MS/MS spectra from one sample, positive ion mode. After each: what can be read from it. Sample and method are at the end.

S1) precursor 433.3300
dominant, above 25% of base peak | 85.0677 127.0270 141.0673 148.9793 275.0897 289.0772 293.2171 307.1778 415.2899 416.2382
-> Tentative composition C27H45O4+. This scan alone may not settle the call. Much of the strong signal is not assigned to this ion. Observed at 15.8 min.

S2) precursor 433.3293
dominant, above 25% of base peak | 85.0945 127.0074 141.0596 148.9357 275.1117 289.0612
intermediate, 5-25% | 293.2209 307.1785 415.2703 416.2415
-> Tentative composition C27H45O4+. This scan alone may not settle the call. Much of the strong signal is not assigned to this ion. Observed at 15.0 min.

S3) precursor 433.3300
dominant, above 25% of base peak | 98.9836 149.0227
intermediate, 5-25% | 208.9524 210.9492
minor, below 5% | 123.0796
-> Main product ions: 149.0227 C8H5O3+, 123.0796 C8H11O+. Tentative composition C27H45O4+. Observed at 15.6 min.
Candidates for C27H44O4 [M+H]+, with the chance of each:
2-O-decyl 1-O-nonyl benzene-1,2-dicarboxylate, CCCCCCCCCCOC(=O)c1ccccc1C(=O)OCCCCCCCCC, p=0.16
none of these, p=0.84

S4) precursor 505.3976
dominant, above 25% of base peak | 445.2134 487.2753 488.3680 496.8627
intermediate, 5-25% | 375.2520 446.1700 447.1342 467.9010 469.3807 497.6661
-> Tentative composition C30H53N2O4+. This scan alone may not settle the call. Much of the strong signal is not assigned to this ion. Observed at 15.5 min.

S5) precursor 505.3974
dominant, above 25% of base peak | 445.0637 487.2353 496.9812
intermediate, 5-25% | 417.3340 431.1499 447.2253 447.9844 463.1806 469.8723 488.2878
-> Tentative composition C30H53N2O4+. This scan alone may not settle the call. Much of the strong signal is not assigned to this ion. Observed at 15.7 min.

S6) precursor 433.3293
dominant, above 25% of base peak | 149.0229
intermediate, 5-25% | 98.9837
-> Tentative composition C27H45O4+. Observed at 15.0 min.
Candidates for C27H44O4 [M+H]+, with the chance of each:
2-O-decyl 1-O-nonyl benzene-1,2-dicarboxylate, CCCCCCCCCCOC(=O)c1ccccc1C(=O)OCCCCCCCCC, p=0.10
none of these, p=0.90

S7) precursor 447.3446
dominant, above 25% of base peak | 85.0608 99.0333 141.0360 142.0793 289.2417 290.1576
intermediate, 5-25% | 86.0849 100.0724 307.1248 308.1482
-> Tentative composition C28H47O4+. This scan alone may not settle the call. Much of the strong signal is not assigned to this ion. Observed at 15.4 min.

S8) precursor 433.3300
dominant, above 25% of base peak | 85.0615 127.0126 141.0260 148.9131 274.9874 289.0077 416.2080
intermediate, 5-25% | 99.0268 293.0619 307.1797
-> Tentative composition C27H45O4+. This scan alone may not settle the call. Much of the strong signal is not assigned to this ion. Observed at 15.4 min.

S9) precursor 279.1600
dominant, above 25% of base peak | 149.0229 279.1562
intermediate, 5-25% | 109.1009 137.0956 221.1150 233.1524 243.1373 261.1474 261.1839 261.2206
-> Peaks explained: 261.1474 C16H21O3+, 243.1373 C16H19O2+, 149.0229 C8H5O3+, 137.0956 C9H13O+. Ion C16H23O4+, likely [M+H]+ of C16H22O4; structure open. Observed at 15.6 min.
Candidates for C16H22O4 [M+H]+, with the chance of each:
Dibutyl phthalate, CCCCOC(=O)c1ccccc1C(=O)OCCCC, p=0.13
Octyl hydrogen phthalate, CCCCCCCCOC(=O)c1ccccc1C(=O)O, p=0.04
bis(prop-1-ynyl) decanedioate, CC#COC(=O)CCCCCCCCC(=O)OC#CC, p=0.04
none of these, p=0.79

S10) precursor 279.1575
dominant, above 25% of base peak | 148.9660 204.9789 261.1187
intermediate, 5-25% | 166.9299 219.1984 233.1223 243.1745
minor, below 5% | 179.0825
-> Tentative composition C16H23O4+. This scan alone may not settle the call. Much of the strong signal is not assigned to this ion. Observed at 15.4 min.

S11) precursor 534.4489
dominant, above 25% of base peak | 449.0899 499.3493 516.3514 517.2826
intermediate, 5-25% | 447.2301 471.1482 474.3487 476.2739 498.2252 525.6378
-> Tentative composition C33H60NO4+. This scan alone may not settle the call. Much of the strong signal is not assigned to this ion. Observed at 15.7 min.

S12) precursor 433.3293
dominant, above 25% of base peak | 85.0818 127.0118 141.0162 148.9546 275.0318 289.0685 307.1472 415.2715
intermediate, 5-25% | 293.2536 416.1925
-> Tentative composition C27H45O4+. This scan alone may not settle the call. Much of the strong signal is not assigned to this ion. Observed at 15.2 min.

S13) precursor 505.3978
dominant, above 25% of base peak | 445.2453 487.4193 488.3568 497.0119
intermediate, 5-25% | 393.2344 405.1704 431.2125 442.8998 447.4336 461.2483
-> Tentative composition C30H53N2O4+. This scan alone may not settle the call. Much of the strong signal is not assigned to this ion. Observed at 15.0 min.

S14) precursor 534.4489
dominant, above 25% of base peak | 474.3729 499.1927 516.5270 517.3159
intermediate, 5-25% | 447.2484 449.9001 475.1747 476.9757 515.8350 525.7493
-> Tentative composition C33H60NO4+. This scan alone may not settle the call. Much of the strong signal is not assigned to this ion. Observed at 15.3 min.

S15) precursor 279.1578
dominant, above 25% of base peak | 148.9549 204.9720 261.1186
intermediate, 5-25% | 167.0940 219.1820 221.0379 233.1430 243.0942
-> Ion formula C16H23O4+; adduct and structure open. This scan alone may not settle the call. Much of the strong signal is not assigned to this ion. Observed at 15.1 min.

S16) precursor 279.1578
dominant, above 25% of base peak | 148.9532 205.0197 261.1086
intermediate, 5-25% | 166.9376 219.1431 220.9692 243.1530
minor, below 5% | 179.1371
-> Ion formula C16H23O4+; adduct and structure open. This scan alone may not settle the call. Much of the strong signal is not assigned to this ion. Observed at 14.7 min.

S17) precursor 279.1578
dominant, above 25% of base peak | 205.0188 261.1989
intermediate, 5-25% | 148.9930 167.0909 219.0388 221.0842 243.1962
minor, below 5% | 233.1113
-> Tentative composition C16H23O4+. This scan alone may not settle the call. Much of the strong signal is not assigned to this ion. Observed at 14.5 min.

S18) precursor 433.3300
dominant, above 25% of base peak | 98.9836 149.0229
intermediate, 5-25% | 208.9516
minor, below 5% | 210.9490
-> Tentative composition C27H45O4+. Observed at 15.4 min.
Candidates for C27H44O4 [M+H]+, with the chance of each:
2-O-decyl 1-O-nonyl benzene-1,2-dicarboxylate, CCCCCCCCCCOC(=O)c1ccccc1C(=O)OCCCCCCCCC, p=0.16
none of these, p=0.84

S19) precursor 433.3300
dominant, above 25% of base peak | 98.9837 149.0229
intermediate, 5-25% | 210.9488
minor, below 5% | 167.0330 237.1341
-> Fragment formulas: 167.0330 C8H7O4+, 149.0229 C8H5O3+. Tentative composition C27H45O4+. Observed at 15.8 min.
Candidates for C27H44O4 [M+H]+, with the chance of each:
2-O-decyl 1-O-nonyl benzene-1,2-dicarboxylate, CCCCCCCCCCOC(=O)c1ccccc1C(=O)OCCCCCCCCC, p=0.16
none of these, p=0.84

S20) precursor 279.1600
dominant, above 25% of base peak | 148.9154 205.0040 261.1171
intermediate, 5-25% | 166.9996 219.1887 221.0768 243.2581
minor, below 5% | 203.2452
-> Tentative composition C16H23O4+. This scan alone may not settle the call. Much of the strong signal is not assigned to this ion. Observed at 14.9 min.

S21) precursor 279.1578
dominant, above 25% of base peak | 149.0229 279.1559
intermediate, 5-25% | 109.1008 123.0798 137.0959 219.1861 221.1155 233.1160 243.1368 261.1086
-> Precursor loses 2 H2O to 243.1368, C2H6O to 233.1160. Main product ions: 149.0229 C8H5O3+, 137.0959 C9H13O+. Ion C16H23O4+, likely [M+H]+ of C16H22O4; structure open. Observed at 14.7 min.
Candidates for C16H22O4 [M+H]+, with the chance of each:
Dibutyl phthalate, CCCCOC(=O)c1ccccc1C(=O)OCCCC, p=0.16
Octyl hydrogen phthalate, CCCCCCCCOC(=O)c1ccccc1C(=O)O, p=0.05
bis(prop-1-ynyl) decanedioate, CC#COC(=O)CCCCCCCCC(=O)OC#CC, p=0.04
none of these, p=0.75

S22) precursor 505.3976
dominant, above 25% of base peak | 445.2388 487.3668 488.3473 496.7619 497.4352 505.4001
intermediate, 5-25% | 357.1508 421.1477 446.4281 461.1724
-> Tentative composition C30H53N2O4+. This scan alone may not settle the call. Much of the strong signal is not assigned to this ion. Observed at 14.7 min.

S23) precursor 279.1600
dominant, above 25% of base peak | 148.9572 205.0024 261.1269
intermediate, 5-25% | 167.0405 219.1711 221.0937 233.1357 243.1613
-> Ion formula C16H23O4+; adduct and structure open. This scan alone may not settle the call. Much of the strong signal is not assigned to this ion. Observed at 15.6 min.

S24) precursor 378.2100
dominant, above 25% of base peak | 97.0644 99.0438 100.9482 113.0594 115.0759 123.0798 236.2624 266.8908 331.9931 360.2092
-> Tentative composition C17H32NO8+. The call may need more than this one scan. Observed at 14.6 min.
Candidates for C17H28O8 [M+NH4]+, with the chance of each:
C(OCC(COCC1CO1)(COCC1CO1)COCC1CO1)C1CO1, p=0.13
none of these, p=0.87

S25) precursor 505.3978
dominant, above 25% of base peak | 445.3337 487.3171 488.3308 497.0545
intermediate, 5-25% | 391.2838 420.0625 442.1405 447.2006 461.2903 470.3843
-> Tentative composition C30H53N2O4+. This scan alone may not settle the call. Much of the strong signal is not assigned to this ion. Observed at 14.8 min.

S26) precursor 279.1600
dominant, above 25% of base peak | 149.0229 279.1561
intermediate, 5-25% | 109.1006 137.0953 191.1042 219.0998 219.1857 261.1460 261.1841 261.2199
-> Fragment formulas: 149.0229 C8H5O3+, 137.0953 C9H13O+, 109.1006 C8H13+. Ion C16H23O4+, likely [M+H]+ of C16H22O4; structure open. Likely class: Benzene and substituted derivatives. Observed at 14.9 min.

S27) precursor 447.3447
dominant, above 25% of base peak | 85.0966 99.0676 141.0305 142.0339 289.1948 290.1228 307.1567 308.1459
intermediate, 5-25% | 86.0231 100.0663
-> Tentative composition C28H47O4+. This scan alone may not settle the call. Much of the strong signal is not assigned to this ion. Observed at 14.9 min.

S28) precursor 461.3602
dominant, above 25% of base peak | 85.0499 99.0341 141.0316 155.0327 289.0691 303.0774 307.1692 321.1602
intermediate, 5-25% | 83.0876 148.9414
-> Tentative composition C29H49O4+. This scan alone may not settle the call. Much of the strong signal is not assigned to this ion. Observed at 15.7 min.

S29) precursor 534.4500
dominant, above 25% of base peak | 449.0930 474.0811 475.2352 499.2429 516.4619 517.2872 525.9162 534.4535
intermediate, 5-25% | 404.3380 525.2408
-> Tentative composition C33H60NO4+. This scan alone may not settle the call. Much of the strong signal is not assigned to this ion. Observed at 15.1 min.

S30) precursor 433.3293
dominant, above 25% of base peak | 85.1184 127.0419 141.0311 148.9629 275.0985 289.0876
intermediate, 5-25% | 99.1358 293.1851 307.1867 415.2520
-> Tentative composition C27H45O4+. This scan alone may not settle the call. Much of the strong signal is not assigned to this ion. Observed at 14.9 min.

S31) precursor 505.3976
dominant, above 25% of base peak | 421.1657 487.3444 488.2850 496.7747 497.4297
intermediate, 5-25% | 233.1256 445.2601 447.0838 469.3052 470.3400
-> Tentative composition C30H53N2O4+. This scan alone may not settle the call. Much of the strong signal is not assigned to this ion. Observed at 15.2 min.

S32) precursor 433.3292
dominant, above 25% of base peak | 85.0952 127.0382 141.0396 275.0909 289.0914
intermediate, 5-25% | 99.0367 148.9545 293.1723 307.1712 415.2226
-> Tentative composition C27H45O4+. This scan alone may not settle the call. Much of the strong signal is not assigned to this ion. Observed at 14.6 min.

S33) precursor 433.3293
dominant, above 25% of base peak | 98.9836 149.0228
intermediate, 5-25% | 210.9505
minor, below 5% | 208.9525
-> Tentative composition C27H45O4+. Observed at 15.2 min.
Candidates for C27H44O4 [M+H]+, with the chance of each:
2-O-decyl 1-O-nonyl benzene-1,2-dicarboxylate, CCCCCCCCCCOC(=O)c1ccccc1C(=O)OCCCCCCCCC, p=0.16
none of these, p=0.84

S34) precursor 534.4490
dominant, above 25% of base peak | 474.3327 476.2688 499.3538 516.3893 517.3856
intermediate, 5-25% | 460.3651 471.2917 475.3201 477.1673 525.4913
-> Tentative composition C33H60NO4+. This scan alone may not settle the call. Much of the strong signal is not assigned to this ion. Observed at 15.0 min.

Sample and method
Instrument: LTQ Velos ETD
Run type: blank
Method: LC-MS/MS lipidomics, positive mode
Project: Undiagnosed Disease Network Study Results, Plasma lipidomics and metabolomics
